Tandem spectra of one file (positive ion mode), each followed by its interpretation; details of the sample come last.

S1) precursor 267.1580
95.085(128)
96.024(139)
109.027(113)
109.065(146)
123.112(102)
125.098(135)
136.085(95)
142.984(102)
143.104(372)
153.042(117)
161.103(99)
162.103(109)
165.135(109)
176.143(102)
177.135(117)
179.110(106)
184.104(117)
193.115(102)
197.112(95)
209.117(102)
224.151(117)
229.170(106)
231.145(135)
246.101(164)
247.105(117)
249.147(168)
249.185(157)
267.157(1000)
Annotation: Tentative composition C15H23O4+. This scan alone may not settle the call. Retention 255 s.

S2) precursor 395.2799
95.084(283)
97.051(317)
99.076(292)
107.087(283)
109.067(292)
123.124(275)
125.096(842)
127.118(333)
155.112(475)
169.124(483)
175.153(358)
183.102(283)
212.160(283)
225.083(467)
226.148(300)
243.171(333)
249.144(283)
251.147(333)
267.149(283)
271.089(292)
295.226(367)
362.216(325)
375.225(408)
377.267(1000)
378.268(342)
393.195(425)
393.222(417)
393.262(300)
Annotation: Tentative composition C23H39O5+. This scan alone may not settle the call. Much of the strong signal is not assigned to this ion. Retention 271 s.

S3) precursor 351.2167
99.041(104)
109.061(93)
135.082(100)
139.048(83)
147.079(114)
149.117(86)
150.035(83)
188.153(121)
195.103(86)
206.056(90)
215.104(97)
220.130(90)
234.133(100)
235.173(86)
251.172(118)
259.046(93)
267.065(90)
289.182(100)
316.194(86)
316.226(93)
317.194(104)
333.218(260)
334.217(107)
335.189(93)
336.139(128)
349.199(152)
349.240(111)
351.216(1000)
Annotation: Tentative composition C20H31O5+. This scan alone may not settle the call. Retention 263 s.

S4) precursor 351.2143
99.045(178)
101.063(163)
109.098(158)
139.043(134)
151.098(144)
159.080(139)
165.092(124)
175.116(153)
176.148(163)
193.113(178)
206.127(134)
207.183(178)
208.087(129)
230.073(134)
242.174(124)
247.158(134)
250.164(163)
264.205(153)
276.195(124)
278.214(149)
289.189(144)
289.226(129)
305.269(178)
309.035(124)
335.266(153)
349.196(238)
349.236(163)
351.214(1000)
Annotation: Tentative composition C20H31O5+. This scan alone may not settle the call. Much of the strong signal is not assigned to this ion. Retention 268 s.

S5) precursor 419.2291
93.071(92) C7H9+
111.083(73)
125.096(127) C8H13O+
157.088(130)
167.070(168) C9H11O3+
171.101(130) C9H15O3+
172.099(117)
175.098(170) C8H15O4+
189.111(203) C9H17O4+
191.070(84) C11H11O3+
213.111(711) C11H17O4+
214.118(124)
227.128(442) C12H19O4+ loss of C8H16O5
228.131(163)
231.122(812) C11H19O5+ loss of C9H16O4
233.127(97)
245.137(986) C12H21O5+ loss of C8H14O4
246.143(114)
259.154(74) C13H23O5+ loss of C7H12O4
261.110(95)
265.107(71)
279.168(73)
286.131(222)
315.079(114)
383.205(391) C20H31O7+ loss of 2 H2O
401.216(1000) C20H33O8+ loss of H2O
402.221(311)
417.159(122)
Annotation: Tentative composition C20H35O9+. Retention 244 s.

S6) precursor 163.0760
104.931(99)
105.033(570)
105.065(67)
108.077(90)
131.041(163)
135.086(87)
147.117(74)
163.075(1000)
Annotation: Tentative composition C10H11O2+. This scan alone may not settle the call. Retention 244 s.

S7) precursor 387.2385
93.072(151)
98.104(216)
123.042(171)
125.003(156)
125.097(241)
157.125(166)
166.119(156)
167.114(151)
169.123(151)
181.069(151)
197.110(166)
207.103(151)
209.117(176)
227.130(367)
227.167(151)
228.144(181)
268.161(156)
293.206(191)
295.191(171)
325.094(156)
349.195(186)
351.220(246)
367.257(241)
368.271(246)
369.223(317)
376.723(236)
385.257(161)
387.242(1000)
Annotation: The ion is C20H35O7+. Another ion of the same compound would help confirm this. Much of the strong signal is not assigned to this ion. Retention 249 s.

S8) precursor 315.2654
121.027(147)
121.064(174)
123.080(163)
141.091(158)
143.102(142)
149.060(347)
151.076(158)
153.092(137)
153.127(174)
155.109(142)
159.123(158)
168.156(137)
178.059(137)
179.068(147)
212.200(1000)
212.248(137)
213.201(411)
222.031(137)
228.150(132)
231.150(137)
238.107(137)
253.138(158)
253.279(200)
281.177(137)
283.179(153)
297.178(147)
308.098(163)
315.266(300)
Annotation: The ion is C17H35N2O3+. This scan alone may not settle the call. Much of the strong signal is not assigned to this ion. Retention 243 s.

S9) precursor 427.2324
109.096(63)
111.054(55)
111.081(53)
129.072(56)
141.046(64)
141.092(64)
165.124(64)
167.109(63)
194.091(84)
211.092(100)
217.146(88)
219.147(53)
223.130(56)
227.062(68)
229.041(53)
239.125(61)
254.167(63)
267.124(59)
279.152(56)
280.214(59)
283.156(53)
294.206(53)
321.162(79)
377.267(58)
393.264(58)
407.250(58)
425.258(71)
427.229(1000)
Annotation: Tentative composition C20H36NaO8+. Another ion of the same compound would help confirm this. Retention 248 s.

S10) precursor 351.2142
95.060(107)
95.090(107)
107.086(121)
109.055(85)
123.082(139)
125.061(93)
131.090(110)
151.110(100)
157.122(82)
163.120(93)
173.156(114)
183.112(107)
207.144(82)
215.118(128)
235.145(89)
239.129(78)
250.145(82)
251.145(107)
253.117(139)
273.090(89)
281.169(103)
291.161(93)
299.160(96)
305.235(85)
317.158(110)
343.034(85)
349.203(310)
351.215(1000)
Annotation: Tentative composition C20H31O5+. This scan alone may not settle the call. Retention 265 s.

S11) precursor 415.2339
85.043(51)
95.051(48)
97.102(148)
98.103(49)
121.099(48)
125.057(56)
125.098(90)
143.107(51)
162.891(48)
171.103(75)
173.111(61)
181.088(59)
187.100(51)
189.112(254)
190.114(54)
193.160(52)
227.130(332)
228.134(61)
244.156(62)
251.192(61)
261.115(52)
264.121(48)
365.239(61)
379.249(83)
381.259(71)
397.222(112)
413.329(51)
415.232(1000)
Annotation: The ion is C21H35O8+. May be an in-source fragment. Retention 260 s.

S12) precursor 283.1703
95.095(73)
107.049(1000) C7H7O+ loss of C12H16O
107.075(81)
108.048(84)
113.065(108)
119.083(97)
125.056(86)
125.101(73)
133.067(67)
133.105(94)
167.101(84)
169.092(76)
175.111(127) C12H15O+ loss of C7H8O
185.130(97)
189.126(286) C13H17O+ loss of C6H6O
190.123(67)
195.097(70)
203.176(73)
205.102(108) C16H13+ loss of C3H10O2
212.088(78)
213.081(86)
234.150(81)
248.303(86)
249.163(78)
249.191(154)
251.170(78)
263.132(76)
283.168(711) C19H23O2+ precursor
Annotation: Tentative composition C19H23O2+. (p = 0.57). Retention 261 s.

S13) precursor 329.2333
91.053(251) C7H7+
95.048(162) C6H7O+
97.102(188) C7H13+
99.078(267)
105.069(178) C8H9+
143.089(215)
157.122(188) C9H17O2+ loss of C9H16O3
160.122(162)
167.106(419) C10H15O2+ loss of C8H18O3
175.094(340)
175.113(215) C12H15O+ loss of C6H18O4
178.125(230)
184.134(157)
189.109(225)
190.067(167)
193.119(246)
195.144(272)
211.134(581) C12H19O3+ loss of C6H14O2
212.140(173)
224.083(183)
255.200(178)
275.198(230) C18H27O2+ loss of 3 H2O
291.190(178)
293.209(675) C18H29O3+ loss of 2 H2O
294.216(283)
308.108(209)
311.221(1000) C18H31O4+ loss of H2O
313.242(272)
Annotation: Tentative composition C18H33O5+. This scan alone may not settle the call. (p = 0.76). Retention 266 s.

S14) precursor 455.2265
83.085(35) C6H11+
97.100(41) C7H13+
99.042(44) C3H8NaO2+
107.086(48) C8H11+
111.077(35) C5H12NaO+
135.077(35) C7H12NaO+
139.115(51)
149.094(34) C8H14NaO+
162.099(37)
166.091(41)
175.082(33)
181.093(35)
190.072(42)
211.095(129)
223.154(35) C10H23O5+
229.167(35)
239.127(262)
240.122(41)
245.136(61)
267.120(99)
268.126(34)
350.118(35)
381.248(35)
399.257(51)
437.263(36)
453.221(47)
453.286(59)
455.226(1000) C21H36NaO9+ precursor
Annotation: Tentative composition C21H36NaO9+. Retention 258 s.

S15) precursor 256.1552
105.033(493) C7H5O+ loss of C6H17NO3
116.952(85)
117.090(177) C6H13O2+ loss of C7H9NO2
135.105(82)
139.080(69)
140.115(105)
140.932(75)
141.091(72) C8H13O2+ loss of C5H9NO2
161.091(69)
163.049(98)
163.076(1000) C10H11O2+ loss of C3H11NO2
163.170(91)
164.076(65)
165.092(105) C10H13O2+ loss of C3H9NO2
168.107(98)
177.080(52)
182.091(62)
183.101(62) C10H15O3+ loss of C3H7NO
184.080(85)
193.118(111)
212.201(78)
219.147(88)
237.162(98)
239.128(781) C13H19O4+ loss of NH3
240.084(111)
240.131(163)
247.124(98)
249.072(95)
Annotation: Tentative composition C13H22NO4+. (p = 0.57). Retention 248 s.

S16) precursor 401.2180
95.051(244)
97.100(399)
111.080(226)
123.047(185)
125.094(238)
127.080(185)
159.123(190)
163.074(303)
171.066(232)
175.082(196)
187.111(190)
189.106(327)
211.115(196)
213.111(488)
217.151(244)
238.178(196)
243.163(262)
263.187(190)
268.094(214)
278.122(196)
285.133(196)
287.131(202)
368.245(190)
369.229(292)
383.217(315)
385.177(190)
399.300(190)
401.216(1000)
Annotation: The ion is C20H33O8+. Another ion of the same compound would help confirm this. Retention 247 s.

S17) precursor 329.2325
99.041(283)
99.081(669) C6H11O+
109.103(268) C8H13+
135.117(299) C10H15+ loss of C8H18O5
147.083(276)
149.058(283) C9H9O2+ loss of C9H24O3
151.113(394) C10H15O+ loss of C8H18O4
157.121(527) C9H17O2+ loss of C9H16O3
158.125(378)
161.098(276) C11H13O+ loss of C7H20O4
177.124(291)
179.139(283)
187.149(331)
193.121(291)
196.029(276)
211.133(874) C12H19O3+ loss of C6H14O2
231.055(276)
241.153(268)
257.081(276)
259.205(283)
275.202(339) C18H27O2+ loss of 3 H2O
293.178(276)
293.210(1000) C18H29O3+ loss of 2 H2O
294.212(339)
310.202(299)
311.225(614) C18H31O4+ loss of H2O
312.226(638)
319.136(268)
Annotation: Tentative composition C18H33O5+. (p = 0.75). Retention 268 s.

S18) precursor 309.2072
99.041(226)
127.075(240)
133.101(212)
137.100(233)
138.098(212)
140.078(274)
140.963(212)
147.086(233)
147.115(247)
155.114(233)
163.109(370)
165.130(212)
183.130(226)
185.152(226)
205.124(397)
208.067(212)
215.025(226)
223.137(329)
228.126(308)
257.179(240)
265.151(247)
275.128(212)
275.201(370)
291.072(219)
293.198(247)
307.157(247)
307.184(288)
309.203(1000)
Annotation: Tentative composition C18H29O4+. This scan alone may not settle the call. Much of the strong signal is not assigned to this ion. Retention 243 s.

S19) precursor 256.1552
105.034(173) C7H5O+ loss of C6H17NO3
117.091(263) C6H13O2+ loss of C7H9NO2
118.095(72)
123.041(51)
144.851(21)
145.102(26)
150.971(22)
153.072(21)
163.076(1000) C10H11O2+ loss of C3H11NO2
163.143(21)
164.079(102)
165.086(31)
179.148(21)
215.023(27)
232.985(21)
237.148(26)
238.227(22)
239.096(73)
239.128(562) C13H19O4+ loss of NH3
239.218(21)
240.130(92)
240.180(25)
241.110(26)
241.137(31)
Annotation: C13H22NO4+; most likely C13H18O4 as [M+NH4]+. No structure assigned. Likely class: Benzene and substituted derivatives. This scan alone may not settle the call. (p = 0.89). Retention 247 s.

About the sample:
Organism or sample type: Homo sapiens
MS platform: maXis
Material: skin swab, lower back
Method: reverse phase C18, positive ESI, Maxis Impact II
Time: Week 11
Clinical group: healthy
Dataset: Lululemon clothes study
